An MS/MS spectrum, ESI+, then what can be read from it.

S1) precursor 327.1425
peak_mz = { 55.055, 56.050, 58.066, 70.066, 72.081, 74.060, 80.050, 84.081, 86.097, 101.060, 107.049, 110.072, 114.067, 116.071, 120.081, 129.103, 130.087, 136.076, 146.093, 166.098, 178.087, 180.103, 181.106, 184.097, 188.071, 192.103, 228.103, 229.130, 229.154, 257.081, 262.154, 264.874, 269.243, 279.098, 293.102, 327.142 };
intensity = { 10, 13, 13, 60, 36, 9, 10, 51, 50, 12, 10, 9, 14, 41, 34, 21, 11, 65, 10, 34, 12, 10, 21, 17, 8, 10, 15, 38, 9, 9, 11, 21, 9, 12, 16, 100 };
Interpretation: Low-mass fragments fit 166.098 C8H12N3O+, 146.093 C5H12N3O2+, 136.076 C8H10NO+, 130.087 C6H12NO2+, 129.103 C6H13N2O+, 120.081 C8H10N+, 116.071 C5H10NO2+, 114.067 C4H8N3O+, 110.072 C5H8N3+, 107.049 C7H7O+, 101.060 C5H9O2+, 86.097 C5H12N+, 84.081 C5H10N+, 80.050 C5H6N+, 74.060 C3H8NO+, 72.081 C4H10N+, 70.066 C4H8N+, 58.066 C3H8N+, 56.050 C3H6N+, 55.055 C4H7+. Often a marker: 136.076 (tyrosine immonium), 120.081 (phenylalanine immonium), 86.097 (leucine or isoleucine immonium); isomers are possible. Elutes at 149 s.

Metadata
MS platform: maXis II
Study design: A demonstration dataset of food samples (meats, citrus, legumes, lettuces) plus NIST reference samples, analysed by LC-MS for foodomics. The runs cover different foods and no treatment design.
Run type: standard
Study: Foodomics - Workshop Dataset
Accession: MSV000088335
